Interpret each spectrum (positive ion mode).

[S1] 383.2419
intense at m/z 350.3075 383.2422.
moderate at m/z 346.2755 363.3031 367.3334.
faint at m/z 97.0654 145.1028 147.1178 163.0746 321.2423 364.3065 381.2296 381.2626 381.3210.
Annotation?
Low-mass fragments fit 147.1178 C11H15+, 145.1028 C11H13+. No confident formula. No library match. It comes off at 329 s.

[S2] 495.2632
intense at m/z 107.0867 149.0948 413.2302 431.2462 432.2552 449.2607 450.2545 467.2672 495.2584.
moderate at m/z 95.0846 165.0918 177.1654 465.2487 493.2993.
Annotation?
Mass differences fit CO to 467.2672, CH2O2 + H2O to 431.2462. Low-mass fragments fit 107.0867 C8H11+. No confident formula. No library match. It comes off at 344 s.

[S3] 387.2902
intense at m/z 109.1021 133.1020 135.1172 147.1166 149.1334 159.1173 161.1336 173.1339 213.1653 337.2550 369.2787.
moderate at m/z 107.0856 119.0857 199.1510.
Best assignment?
[M+H-2H2O]+ of C25H42O5; probably COC(=O)CCC(C)C1CCC2C3C(O)C(O)C4CC(O)CCC4(C)C3CCC12C or a near isomer. Estimated probability 0.82. It comes off at 347 s.
Annotated peaks: 107.0856 = C8H11+; 109.1021 = C8H13+; 119.0857 = C9H11+; 133.1020 = C10H13+; 135.1172 = C10H15+; 147.1166 = C11H15+; 149.1334 = C11H17+; 159.1173 = C12H15+; 161.1336 = C12H17+; 173.1339 = C13H17+; 213.1653 = C16H21+ (C9H18O3 lost); 337.2550 = C24H33O+ (CH6O2 lost); 369.2787 = C25H37O2+ (H2O lost)
Ranked candidates: COC(=O)CCC(C)C1CCC2C3C(O)C(O)C4CC(O)CCC4(C)C3CCC12C as [M+H-2H2O]+, p=0.23; COC(=O)CCC(C)C1CCC2C3C(O)CC4(O)CC(O)CCC4(C)C3CCC12C as [M+H-2H2O]+, p=0.08; COC(=O)CCC(C)C1CCC2C3CC(=O)C4CC(O)CCC4(C)C3CCC12C as [M+H-H2O]+, p=0.04; not listed, p=0.65

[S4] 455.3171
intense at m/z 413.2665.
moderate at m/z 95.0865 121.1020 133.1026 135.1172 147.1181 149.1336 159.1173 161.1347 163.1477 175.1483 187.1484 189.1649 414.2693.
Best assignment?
Composition C29H43O4+; not identified further. This scan alone may not settle the call. Estimated probability 0.92. It comes off at 356 s.
Annotated peaks: 95.0865 = C7H11+; 121.1020 = C9H13+; 133.1026 = C10H13+; 135.1172 = C10H15+; 147.1181 = C11H15+; 149.1336 = C11H17+; 159.1173 = C12H15+; 163.1477 = C12H19+; 175.1483 = C13H19+; 187.1484 = C14H19+; 189.1649 = C14H21+

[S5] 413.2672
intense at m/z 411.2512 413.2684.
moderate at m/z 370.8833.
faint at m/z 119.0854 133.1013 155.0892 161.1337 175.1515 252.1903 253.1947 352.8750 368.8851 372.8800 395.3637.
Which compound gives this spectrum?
C24H38NaO4+; most likely C24H38O4 as [M+Na]+. No structure assigned. It comes off at 360 s.

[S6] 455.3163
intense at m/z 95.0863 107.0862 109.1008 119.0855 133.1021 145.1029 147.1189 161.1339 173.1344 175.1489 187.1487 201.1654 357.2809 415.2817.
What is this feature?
Composition C29H43O4+; not identified further. This scan alone may not settle the call. Estimated probability 0.90. It comes off at 377 s.
Annotated peaks: 95.0863 = C7H11+; 107.0862 = C8H11+; 109.1008 = C8H13+; 119.0855 = C9H11+; 133.1021 = C10H13+; 145.1029 = C11H13+; 161.1339 = C12H17+; 173.1344 = C13H17+; 175.1489 = C13H19+; 187.1487 = C14H19+; 201.1654 = C15H21+; 357.2809 = C24H37O2+ (C5H6O2 lost)

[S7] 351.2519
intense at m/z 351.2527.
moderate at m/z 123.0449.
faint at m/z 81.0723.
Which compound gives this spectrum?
A weak lead: FA 18:1;O2 methyl ester, C19H36O4, [M+Na]+. This ion alone may not settle the call. Estimated probability 0.56. It comes off at 401 s.
Annotated peaks: 123.0449 = C7H7O2+; 351.2527 = C19H36NaO4+ precursor

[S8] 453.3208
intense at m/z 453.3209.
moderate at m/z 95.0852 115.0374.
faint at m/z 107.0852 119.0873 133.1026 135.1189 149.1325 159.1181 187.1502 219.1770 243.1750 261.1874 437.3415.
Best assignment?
Best ion formula, uncertain: C24H46NaO6+. This scan alone may not settle the call. Estimated probability 0.75. It comes off at 425 s.
Annotated peaks: 95.0852 = C7H11+; 107.0852 = C8H11+; 115.0374 = C3H8NaO3+; 119.0873 = C9H11+; 133.1026 = C10H13+; 149.1325 = C11H17+; 159.1181 = C12H15+; 187.1502 = C14H19+; 219.1770 = C15H23O+; 453.3209 = C24H46NaO6+ precursor

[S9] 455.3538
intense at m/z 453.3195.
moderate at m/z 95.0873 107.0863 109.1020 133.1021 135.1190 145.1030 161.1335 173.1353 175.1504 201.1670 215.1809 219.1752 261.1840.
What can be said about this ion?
Composition C30H47O3+; not identified further. This scan alone may not settle the call. Some main peaks are unassigned, so the spectrum may be mixed. It comes off at 426 s.

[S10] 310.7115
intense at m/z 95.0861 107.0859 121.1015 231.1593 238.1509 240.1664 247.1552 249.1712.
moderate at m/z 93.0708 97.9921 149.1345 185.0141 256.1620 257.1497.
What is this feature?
Low-mass fragments fit 107.0859 C8H11+, 95.0861 C7H11+, 93.0708 C7H9+. No confident formula. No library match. It comes off at 450 s.

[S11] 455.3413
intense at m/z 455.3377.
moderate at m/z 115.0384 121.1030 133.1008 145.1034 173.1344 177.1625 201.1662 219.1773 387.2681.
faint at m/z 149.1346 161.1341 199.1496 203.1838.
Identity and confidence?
Low-mass fragments fit 161.1341 C12H17+, 121.1030 C9H13+. No confident formula. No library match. It comes off at 451 s.

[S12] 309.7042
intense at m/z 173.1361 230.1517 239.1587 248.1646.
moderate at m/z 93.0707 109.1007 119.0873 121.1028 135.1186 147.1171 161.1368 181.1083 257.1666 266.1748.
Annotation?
Low-mass fragments fit 93.0707 C7H9+. No confident formula. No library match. It comes off at 461 s.

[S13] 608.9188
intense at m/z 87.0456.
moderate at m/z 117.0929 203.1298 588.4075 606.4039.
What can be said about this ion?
Reads as siloxane background ion. This scan alone may not settle the call. Estimated probability 0.93. It comes off at 543 s.

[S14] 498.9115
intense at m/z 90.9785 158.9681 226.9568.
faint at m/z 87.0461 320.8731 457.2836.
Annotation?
Reads as inorganic or metal-containing ion. Estimated probability 0.80. It comes off at 643 s.

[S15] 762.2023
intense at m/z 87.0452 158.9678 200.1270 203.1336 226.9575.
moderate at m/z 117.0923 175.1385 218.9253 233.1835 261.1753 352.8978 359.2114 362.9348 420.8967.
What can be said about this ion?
Low-mass fragments fit 117.0923 C6H13O2+, 87.0452 C4H7O2+. No confident formula. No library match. It comes off at 659 s.

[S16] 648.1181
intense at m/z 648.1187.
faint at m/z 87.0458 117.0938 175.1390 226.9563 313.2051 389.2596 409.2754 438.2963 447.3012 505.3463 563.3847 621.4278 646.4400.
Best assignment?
Reads as inorganic or metal-containing ion. This scan alone may not settle the call. Estimated probability 0.76. It comes off at 663 s.

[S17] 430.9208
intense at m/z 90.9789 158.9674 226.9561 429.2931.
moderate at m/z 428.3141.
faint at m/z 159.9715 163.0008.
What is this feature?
Reads as salt cluster ion (C6H6O12Na7+). Estimated probability 0.84. It comes off at 665 s.

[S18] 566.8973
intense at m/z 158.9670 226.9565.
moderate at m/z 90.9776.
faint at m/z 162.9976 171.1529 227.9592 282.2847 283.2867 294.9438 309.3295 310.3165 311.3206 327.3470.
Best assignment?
Reads as inorganic or metal-containing ion. Estimated probability 0.80. It comes off at 672 s.

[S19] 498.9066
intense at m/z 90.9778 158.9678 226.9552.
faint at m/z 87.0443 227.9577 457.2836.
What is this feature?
Reads as salt cluster ion (C7H3O10F6Na6+). Estimated probability 0.96. It comes off at 674 s.

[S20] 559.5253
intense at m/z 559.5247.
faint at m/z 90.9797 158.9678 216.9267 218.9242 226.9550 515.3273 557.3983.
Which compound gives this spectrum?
Reads as inorganic or metal-containing ion. Estimated probability 0.80. It comes off at 687 s.

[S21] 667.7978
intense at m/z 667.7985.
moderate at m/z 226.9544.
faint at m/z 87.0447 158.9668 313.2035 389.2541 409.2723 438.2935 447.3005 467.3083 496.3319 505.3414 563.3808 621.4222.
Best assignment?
Reads as inorganic or metal-containing ion. This scan alone may not settle the call. Estimated probability 0.78. It comes off at 689 s.

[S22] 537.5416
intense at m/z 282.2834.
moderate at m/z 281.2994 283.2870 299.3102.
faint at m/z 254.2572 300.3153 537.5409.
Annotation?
Best ion formula, uncertain: C34H69N2O2+. This scan alone may not settle the call. Some main peaks are unassigned, so the spectrum may be mixed. It comes off at 689 s.

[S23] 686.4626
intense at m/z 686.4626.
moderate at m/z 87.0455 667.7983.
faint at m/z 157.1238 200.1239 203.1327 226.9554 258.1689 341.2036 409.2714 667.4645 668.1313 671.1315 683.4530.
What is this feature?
Low-mass fragments fit 157.1238 C9H17O2+, 87.0455 C4H7O2+. No confident formula. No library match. It comes off at 689 s.

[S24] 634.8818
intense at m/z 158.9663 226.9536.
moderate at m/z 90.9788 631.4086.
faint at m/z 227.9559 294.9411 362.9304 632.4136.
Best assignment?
Reads as inorganic or metal-containing ion. Estimated probability 0.80. It comes off at 695 s.

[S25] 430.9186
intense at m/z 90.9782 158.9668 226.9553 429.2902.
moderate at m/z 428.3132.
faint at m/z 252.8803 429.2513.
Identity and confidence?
Reads as salt cluster ion (C6H6O12Na7+). Estimated probability 0.84. It comes off at 696 s.

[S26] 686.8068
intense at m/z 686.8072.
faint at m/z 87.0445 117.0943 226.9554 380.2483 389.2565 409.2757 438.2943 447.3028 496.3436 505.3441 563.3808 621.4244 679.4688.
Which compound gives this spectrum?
Reads as inorganic or metal-containing ion. This scan alone may not settle the call. Estimated probability 0.60. It comes off at 699 s.

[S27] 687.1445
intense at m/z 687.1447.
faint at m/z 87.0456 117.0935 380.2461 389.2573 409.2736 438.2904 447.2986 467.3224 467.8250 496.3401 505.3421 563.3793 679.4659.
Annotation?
Low-mass fragments fit 87.0456 C4H7O2+. No confident formula. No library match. It comes off at 701 s.

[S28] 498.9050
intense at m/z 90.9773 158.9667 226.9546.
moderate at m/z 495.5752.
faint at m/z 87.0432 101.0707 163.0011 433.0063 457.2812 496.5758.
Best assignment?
Reads as salt cluster ion (C7H3O10F6Na6+). Estimated probability 0.96. It comes off at 707 s.

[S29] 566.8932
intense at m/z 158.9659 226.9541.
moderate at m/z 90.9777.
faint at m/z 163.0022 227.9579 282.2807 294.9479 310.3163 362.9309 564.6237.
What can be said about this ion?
Reads as inorganic or metal-containing ion. Estimated probability 0.80. It comes off at 714 s.

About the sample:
Organism: Mus musculus
Mass spectrometer: maXis
Preparation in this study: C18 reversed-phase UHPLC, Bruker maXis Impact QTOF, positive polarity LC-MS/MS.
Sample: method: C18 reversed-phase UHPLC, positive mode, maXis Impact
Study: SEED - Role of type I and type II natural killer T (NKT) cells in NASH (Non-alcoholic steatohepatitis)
Keywords: metabolomics, Non-alcoholic steatohepatitis
